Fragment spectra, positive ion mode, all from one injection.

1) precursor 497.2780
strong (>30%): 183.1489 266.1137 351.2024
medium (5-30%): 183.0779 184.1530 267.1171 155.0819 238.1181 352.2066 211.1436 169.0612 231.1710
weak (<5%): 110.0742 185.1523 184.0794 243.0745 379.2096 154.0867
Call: Likely formula C23H37N5O7 ([M+H]+, ion C23H38N5O7+). The selected precursor is its M+1 isotope peak. (p = 0.87). Observed at 196 s.

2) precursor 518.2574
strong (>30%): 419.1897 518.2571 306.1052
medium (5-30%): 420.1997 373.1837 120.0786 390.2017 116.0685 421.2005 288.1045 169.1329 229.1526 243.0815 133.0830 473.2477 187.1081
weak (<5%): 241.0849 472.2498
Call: Likely formula C23H37N5O7 ([M+Na]+, ion C23H37N5NaO7+). A better scan would help confirm this. (p = 0.92). Observed at 196 s.
Peak formulas, by exact mass: 120.0786: C6H11NNa+; 472.2498: C22H35N5NaO5+; 518.2571: C23H37N5NaO7+ (precursor)

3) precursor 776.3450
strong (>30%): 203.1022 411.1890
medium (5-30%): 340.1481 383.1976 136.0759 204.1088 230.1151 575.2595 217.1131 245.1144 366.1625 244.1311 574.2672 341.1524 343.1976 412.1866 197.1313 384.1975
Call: Likely formula C35H49N7O13 ([M+H]+, ion C35H50N7O13+). Class: Polypeptides. (p = 0.88). Observed at 196 s.
Peak formulas, by exact mass: 136.0759: C8H10NO+; 197.1313: C15H17+; 204.1088: C6H14N5O3+

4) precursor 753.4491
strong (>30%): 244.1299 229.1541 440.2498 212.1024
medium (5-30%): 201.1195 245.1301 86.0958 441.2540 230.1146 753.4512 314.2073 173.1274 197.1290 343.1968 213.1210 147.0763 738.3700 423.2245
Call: Likely formula C35H60N8O10 ([M+H]+, ion C35H61N8O10+). (p = 0.79). Observed at 196 s.
Peak formulas, by exact mass: 86.0958: C5H12N+; 147.0763: C5H11N2O3+; 197.1290: C10H17N2O2+; 212.1024: C9H14N3O3+; 753.4512: C35H61N8O10+ (precursor)

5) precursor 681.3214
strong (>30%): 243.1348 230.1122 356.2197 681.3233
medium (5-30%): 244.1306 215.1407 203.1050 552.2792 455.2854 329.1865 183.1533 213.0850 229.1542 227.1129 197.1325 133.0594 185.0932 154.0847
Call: [M+Na]+ of C32H46N6O9; a weak lead is CC(NC(=O)C(N)C(C)C)C(=O)N1CCCC1C(=O)NC(Cc1ccccc1)C(=O)N1CCCC1C(=O)NC(CCC(=O)O)C(=O)O or something close to it. Another ion of the same compound would help confirm this. (p = 0.55). Observed at 197 s.
Peak formulas, by exact mass: 197.1325: C15H17+; 552.2792: C27H39N5NaO6+; 681.3233: C32H46N6NaO9+ (precursor)

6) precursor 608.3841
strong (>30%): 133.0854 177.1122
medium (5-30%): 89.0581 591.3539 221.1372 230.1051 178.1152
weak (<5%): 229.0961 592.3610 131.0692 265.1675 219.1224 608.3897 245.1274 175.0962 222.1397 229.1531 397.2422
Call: [M+NH4]+ of C26H54O14, probably HO-PEG13-OH, OCCOCCOCCOCCOCCOCCOCCOCCOCCOCCOCCOCCOCCO. (p = 0.82). Observed at 197 s.
Peak formulas, by exact mass: 89.0581: C4H9O2+ (piece *CCOCCO); 131.0692: C6H11O3+; 133.0854: C6H13O3+ (piece *CCOCCOCCO); 177.1122: C8H17O4+ (piece *CCOCCOCCOCCO); 219.1224: C10H19O5+; 221.1372: C10H21O5+ (piece *CCOCCOCCOCCOCCO); 591.3539: C26H55O14+; 608.3897: C26H58NO14+ (precursor)
Possible structures for C26H54O14 [M+NH4]+ (probability): HO-PEG13-OH, OCCOCCOCCOCCOCCOCCOCCOCCOCCOCCOCCOCCOCCO 0.82; not listed 0.18

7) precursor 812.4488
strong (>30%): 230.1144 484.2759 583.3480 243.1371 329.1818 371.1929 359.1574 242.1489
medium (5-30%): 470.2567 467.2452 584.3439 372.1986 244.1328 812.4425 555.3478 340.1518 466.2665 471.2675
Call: Likely formula C36H61N9O12 ([M+H]+, ion C36H62N9O12+). (p = 0.71). Observed at 197 s.

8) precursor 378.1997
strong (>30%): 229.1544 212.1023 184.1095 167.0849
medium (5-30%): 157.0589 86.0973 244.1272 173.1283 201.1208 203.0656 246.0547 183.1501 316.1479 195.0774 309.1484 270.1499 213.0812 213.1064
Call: Likely magnesium adduct ion: MgC18H30N2O5+. (p = 0.60). Observed at 198 s.

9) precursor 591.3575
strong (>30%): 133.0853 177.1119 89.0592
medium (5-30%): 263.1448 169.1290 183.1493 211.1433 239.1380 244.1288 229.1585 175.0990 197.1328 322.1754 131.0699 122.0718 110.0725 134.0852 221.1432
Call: [M+H]+ of C26H54O14, probably HO-PEG13-OH, OCCOCCOCCOCCOCCOCCOCCOCCOCCOCCOCCOCCOCCO. (p = 0.85). Observed at 198 s.
Peak formulas, by exact mass: 89.0592: C4H9O2+ (piece *CCOCCO); 131.0699: C6H11O3+; 133.0853: C6H13O3+ (piece *CCOCCOCCO); 177.1119: C8H17O4+ (piece *CCOCCOCCOCCO); 197.1328: C15H17+; 229.1585: C16H21O+; 263.1448: C19H19O+
Possible structures for C26H54O14 [M+H]+ (probability): HO-PEG13-OH, OCCOCCOCCOCCOCCOCCOCCOCCOCCOCCOCCOCCOCCO 0.85; not listed 0.15

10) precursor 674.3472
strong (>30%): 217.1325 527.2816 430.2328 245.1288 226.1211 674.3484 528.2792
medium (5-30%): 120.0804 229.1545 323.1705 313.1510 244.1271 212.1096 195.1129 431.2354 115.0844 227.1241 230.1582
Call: [M+H]+ of C32H47N7O9; probably CC(C)C(NC(=O)C(CO)NC(=O)C(CCC(N)=O)NC(=O)C1CCCN1C(=O)C1CCCN1C(=O)C(N)Cc1ccccc1)C(=O)O or a near isomer. Class: Polypeptides. (p = 0.72). Observed at 200 s.
Peak formulas, by exact mass: 120.0804: C8H10N+; 195.1129: C10H15N2O2+; 217.1325: C13H17N2O+; 229.1545: C11H21N2O3+; 245.1288: C14H17N2O2+; 674.3484: C32H48N7O9+ (precursor)
Possible structures for C32H47N7O9 [M+H]+ (probability): CC(C)C(NC(=O)C(CO)NC(=O)C(CCC(N)=O)NC(=O)C1CCCN1C(=O)C1CCCN1C(=O)C(N)Cc1ccccc1)C(=O)O 0.72; not listed 0.28

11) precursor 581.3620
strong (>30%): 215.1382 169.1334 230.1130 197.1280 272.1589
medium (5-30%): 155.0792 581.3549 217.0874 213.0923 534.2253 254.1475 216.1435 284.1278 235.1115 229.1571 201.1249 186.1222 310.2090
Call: [M+H]+ of C28H48N6O7; a weak lead is CC(C)CC(NC(=O)C(NC(=O)C1CCCN1)C(C)C)C(=O)NCC(=O)N1CCCC1C(=O)NC(C(=O)O)C(C)C or something close to it. (p = 0.50). Observed at 201 s.
Peak formulas, by exact mass: 169.1334: C9H17N2O+; 197.1280: C10H17N2O2+; 201.1249: C9H17N2O3+; 215.1382: C10H19N2O3+; 230.1130: C9H16N3O4+; 235.1115: C17H15O+; 284.1278: C17H18NO3+
Possible structures for C28H48N6O7 [M+H]+ (probability): CC(C)CC(NC(=O)C(NC(=O)C1CCCN1)C(C)C)C(=O)NCC(=O)N1CCCC1C(=O)NC(C(=O)O)C(C)C 0.41; not listed 0.59

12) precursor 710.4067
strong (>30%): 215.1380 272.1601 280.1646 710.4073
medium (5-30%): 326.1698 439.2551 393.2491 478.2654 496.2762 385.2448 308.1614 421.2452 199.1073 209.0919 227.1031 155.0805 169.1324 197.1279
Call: [M+H]+ of C33H55N7O10; a weak lead is CC(C)CC(NC(=O)C(NC(=O)C1CCCN1C(=O)C(N)CCC(=O)O)C(C)C)C(=O)NCC(=O)N1CCCC1C(=O)NC(C(=O)O)C(C)C or something close to it. (p = 0.66). Observed at 203 s.
Peak formulas, by exact mass: 155.0805: C7H11N2O2+; 169.1324: C9H17N2O+; 197.1279: C10H17N2O2+; 199.1073: C9H15N2O3+; 209.0919: C10H13N2O3+; 215.1380: C10H19N2O3+; 710.4073: C33H56N7O10+ (precursor)
Possible structures for C33H55N7O10 [M+H]+ (probability): CC(C)CC(NC(=O)C(NC(=O)C1CCCN1C(=O)C(N)CCC(=O)O)C(C)C)C(=O)NCC(=O)N1CCCC1C(=O)NC(C(=O)O)C(C)C 0.66; not listed 0.34

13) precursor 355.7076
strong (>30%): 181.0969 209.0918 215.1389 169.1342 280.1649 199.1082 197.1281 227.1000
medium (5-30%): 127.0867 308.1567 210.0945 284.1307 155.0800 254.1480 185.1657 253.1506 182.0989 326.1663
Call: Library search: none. Formula: undetermined. Observed at 203 s.

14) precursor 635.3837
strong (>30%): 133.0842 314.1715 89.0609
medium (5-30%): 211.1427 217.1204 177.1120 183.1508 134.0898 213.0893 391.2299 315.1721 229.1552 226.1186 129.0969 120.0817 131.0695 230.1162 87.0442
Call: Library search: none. Formula: undetermined. Fragments with one fitting formula: 89.0609 C4H9O2+, 87.0442 C4H7O2+. Commonly read as 89.0609 (polyethylene glycol unit), though other structures fit. Observed at 203 s.

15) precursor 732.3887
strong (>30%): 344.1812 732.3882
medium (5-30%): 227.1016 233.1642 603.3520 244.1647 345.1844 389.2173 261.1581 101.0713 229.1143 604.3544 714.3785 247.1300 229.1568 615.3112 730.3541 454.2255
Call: Likely formula C35H53N7O10 ([M+H]+, ion C35H54N7O10+). A better scan would help confirm this. (p = 0.81). Observed at 203 s.
Peak formulas, by exact mass: 101.0713: C4H9N2O+; 229.1143: C5H17N4O6+; 233.1642: C14H21N2O+; 244.1647: C11H22N3O3+; 714.3785: C35H52N7O9+; 732.3882: C35H54N7O10+ (precursor)

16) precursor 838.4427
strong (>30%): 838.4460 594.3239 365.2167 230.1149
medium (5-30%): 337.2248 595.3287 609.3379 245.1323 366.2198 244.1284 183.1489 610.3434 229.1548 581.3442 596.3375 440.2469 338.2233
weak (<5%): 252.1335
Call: [M+H]+ of C41H59N9O10; a weak lead is CCC(C)C(NC(=O)C1CCCN1C(=O)CNC(=O)C1CCCN1C(=O)C(Cc1ccccc1)NC(=O)C1CCCN1)C(=O)N1CCCC1C(=O)NC(CC(N)=O)C(=O)O or something close to it. (p = 0.50). Observed at 207 s.
Peak formulas, by exact mass: 183.1489: C10H19N2O+; 229.1548: C11H21N2O3+; 838.4460: C41H60N9O10+ (precursor)
Possible structures for C41H59N9O10 [M+H]+ (probability): CCC(C)C(NC(=O)C1CCCN1C(=O)CNC(=O)C1CCCN1C(=O)C(Cc1ccccc1)NC(=O)C1CCCN1)C(=O)N1CCCC1C(=O)NC(CC(N)=O)C(=O)O 0.50; CC(C)CC(NC(=O)C1CCCN1C(=O)CNC(=O)C1CCCN1C(=O)C(Cc1ccccc1)NC(=O)C1CCCN1)C(=O)N1CCCC1C(=O)NC(CC(N)=O)C(=O)O (in silico) 0.05; not listed 0.45

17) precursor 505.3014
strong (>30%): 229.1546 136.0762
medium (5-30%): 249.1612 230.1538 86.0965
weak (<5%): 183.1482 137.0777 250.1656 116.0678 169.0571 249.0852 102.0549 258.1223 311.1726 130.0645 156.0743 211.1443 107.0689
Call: [M+H]+ of C26H40N4O6; a weak lead is CCC(C)C(NC(=O)C1CCCN1C(=O)C(NC(=O)C(N)Cc1ccc(O)cc1)C(C)CC)C(=O)O or something close to it. (p = 0.53). Observed at 208 s.
Peak formulas, by exact mass: 86.0965: C5H12N+; 136.0762: C8H10NO+; 183.1482: C10H19N2O+; 229.1546: C11H21N2O3+; 230.1538: C15H20NO+
Possible structures for C26H40N4O6 [M+H]+ (probability): CCC(C)C(NC(=O)C1CCCN1C(=O)C(NC(=O)C(N)Cc1ccc(O)cc1)C(C)CC)C(=O)O 0.38; CCC(C)C(NC(=O)C1CCCN1C(=O)C(CC(C)C)NC(=O)C(N)Cc1ccc(O)cc1)C(=O)O (in silico) 0.03; CCC(C)C(NC(=O)C(N)Cc1ccc(O)cc1)C(=O)N1CCCC1C(=O)NC(CC(C)C)C(=O)O (in silico) 0.03; not listed 0.56

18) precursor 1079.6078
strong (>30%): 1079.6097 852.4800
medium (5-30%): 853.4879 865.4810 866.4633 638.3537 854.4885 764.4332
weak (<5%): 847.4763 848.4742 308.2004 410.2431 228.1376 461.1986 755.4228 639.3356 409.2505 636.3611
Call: [M+H]+ of C49H82N12O15; a weak lead is CCC(C)C(NC(=O)C(N)CC(N)=O)C(=O)N1CCCC1C(=O)N1CCCC1C(=O)NC(CC(C)C)C(=O)NC(C(=O)NC(CCC(N)=O)C(=O)NC(C(=O)N1CCCC1C(=O)NC(C(=O)O)C(C)C)C(C)O)C(C)O or something close to it. (p = 0.52). Observed at 208 s.
Peak formulas, by exact mass: 228.1376: C15H18NO+; 1079.6097: C49H83N12O15+ (precursor)

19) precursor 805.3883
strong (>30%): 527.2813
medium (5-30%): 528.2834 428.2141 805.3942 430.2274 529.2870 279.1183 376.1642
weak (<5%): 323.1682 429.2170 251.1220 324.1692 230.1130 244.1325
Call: Likely formula C37H56N8O10S ([M+H]+, ion C37H57N8O10S+). (p = 0.84). Observed at 209 s.
Possible structures for C37H56N8O10S [M+H]+ (probability): CSCCC(N)C(=O)NC(Cc1ccccc1)C(=O)N1CCCC1C(=O)N1CCCC1C(=O)NC(CCC(N)=O)C(=O)NC(CO)C(=O)NC(C(=O)O)C(C)C (in silico) 0.21; not listed 0.79

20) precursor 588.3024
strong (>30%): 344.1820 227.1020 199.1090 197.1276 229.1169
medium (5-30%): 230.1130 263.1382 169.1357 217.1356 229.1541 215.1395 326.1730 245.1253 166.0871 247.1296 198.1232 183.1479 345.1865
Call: [M+H]+ of C29H41N5O8; a weak lead is CC(C)C(NC(=O)C1CCCN1)C(=O)NC(CCC(=O)O)C(=O)N1CCCC1C(=O)NC(Cc1ccccc1)C(=O)O or something close to it. (p = 0.51). Observed at 209 s.
Peak formulas, by exact mass: 166.0871: C9H12NO2+; 183.1479: C10H19N2O+; 197.1276: C10H17N2O2+; 198.1232: C9H16N3O2+; 199.1090: C9H15N2O3+; 215.1395: C10H19N2O3+; 217.1356: C13H17N2O+; 227.1020: C10H15N2O4+; 229.1541: C11H21N2O3+; 230.1130: C9H16N3O4+; 245.1253: C9H17N4O4+; 247.1296: C10H19N2O5+; 263.1382: C14H19N2O3+

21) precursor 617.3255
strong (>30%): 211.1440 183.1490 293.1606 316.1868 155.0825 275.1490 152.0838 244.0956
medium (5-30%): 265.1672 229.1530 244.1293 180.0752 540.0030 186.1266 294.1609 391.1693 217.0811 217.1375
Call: Ion formula probably C30H45N6O8+. (p = 0.52). Observed at 209 s.
Peak formulas, by exact mass: 155.0825: C7H11N2O2+; 183.1490: C10H19N2O+; 186.1266: C13H16N+; 211.1440: C11H19N2O2+; 229.1530: C11H21N2O3+; 244.0956: C14H14NO3+; 244.1293: C10H18N3O4+; 294.1609: C18H20N3O+

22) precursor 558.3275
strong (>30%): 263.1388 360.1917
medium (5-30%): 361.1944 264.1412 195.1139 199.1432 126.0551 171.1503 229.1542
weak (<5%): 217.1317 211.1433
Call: [M+H]+ of C29H43N5O6; probably CC(C)C(N)C(=O)NC(C(=O)N1CCCC1C(=O)N1CCCC1C(=O)NC(Cc1ccccc1)C(=O)O)C(C)C or a near isomer. (p = 0.78). Observed at 210 s.
Peak formulas, by exact mass: 126.0551: C6H8NO2+; 171.1503: C9H19N2O+; 195.1139: C10H15N2O2+; 199.1432: C10H19N2O2+; 229.1542: C11H21N2O3+; 263.1388: C14H19N2O3+
Possible structures for C29H43N5O6 [M+H]+ (probability): CC(C)C(N)C(=O)NC(C(=O)N1CCCC1C(=O)N1CCCC1C(=O)NC(Cc1ccccc1)C(=O)O)C(C)C 0.78; not listed 0.22

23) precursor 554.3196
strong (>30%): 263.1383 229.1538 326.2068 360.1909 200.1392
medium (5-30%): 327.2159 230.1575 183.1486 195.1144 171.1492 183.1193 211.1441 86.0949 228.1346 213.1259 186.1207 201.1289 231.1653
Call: Ion formula probably C26H44N5O8+. (p = 0.54). Observed at 211 s.
Peak formulas, by exact mass: 86.0949: C5H12N+; 171.1492: C9H19N2O+; 183.1486: C10H19N2O+; 195.1144: C10H15N2O2+; 200.1392: C9H18N3O2+; 201.1289: C14H17O+; 211.1441: C11H19N2O2+; 228.1346: C10H18N3O3+; 229.1538: C11H21N2O3+; 263.1383: C14H19N2O3+

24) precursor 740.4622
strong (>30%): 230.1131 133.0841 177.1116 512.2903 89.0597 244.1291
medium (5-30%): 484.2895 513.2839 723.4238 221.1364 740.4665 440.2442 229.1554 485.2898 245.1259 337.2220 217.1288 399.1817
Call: [M+NH4]+ of C32H66O17; best candidate, uncertain: HO-PEG16-OH, OCCOCCOCCOCCOCCOCCOCCOCCOCCOCCOCCOCCOCCOCCOCCOCCO. (p = 0.61). Observed at 211 s.
Peak formulas, by exact mass: 89.0597: C4H9O2+; 133.0841: C6H13O3+; 177.1116: C8H17O4+; 221.1364: C10H21O5+; 337.2220: C16H33O7+; 740.4665: C32H70NO17+ (precursor)
Possible structures for C32H66O17 [M+NH4]+ (probability): HO-PEG16-OH, OCCOCCOCCOCCOCCOCCOCCOCCOCCOCCOCCOCCOCCOCCOCCOCCO 0.61; not listed 0.39

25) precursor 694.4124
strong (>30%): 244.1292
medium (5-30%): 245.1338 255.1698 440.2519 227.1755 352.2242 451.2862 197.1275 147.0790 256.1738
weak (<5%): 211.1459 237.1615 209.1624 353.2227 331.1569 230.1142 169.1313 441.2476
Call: Likely formula C33H55N7O9 ([M+H]+, ion C33H56N7O9+). (p = 0.74). Observed at 212 s.
Peak formulas, by exact mass: 197.1275: C10H17N2O2+; 227.1755: C12H23N2O2+; 255.1698: C13H23N2O3+

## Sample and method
MS platform: maXis
Treatment: Leucochoic acid
Setting: bioreactor
Time: 12 h
Data set: Bile Acid Bioreactor Samples
Keywords: Bile Acids
